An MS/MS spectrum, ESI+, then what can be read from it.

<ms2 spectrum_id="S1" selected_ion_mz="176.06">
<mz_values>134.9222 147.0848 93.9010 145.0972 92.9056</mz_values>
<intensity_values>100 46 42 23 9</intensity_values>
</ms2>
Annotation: Likely inorganic or metal-containing ion. This scan alone may not settle the call. Estimated probability 0.78. Observed at 1080 s.

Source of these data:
Sample origin: Mus musculus
Mass spectrometer: ABI Sciex 5600 TripleTOF
Material: serum
Genotype: Ahr heterozygous (Ahr+/-)
Treatment: none (chow diet)
Sample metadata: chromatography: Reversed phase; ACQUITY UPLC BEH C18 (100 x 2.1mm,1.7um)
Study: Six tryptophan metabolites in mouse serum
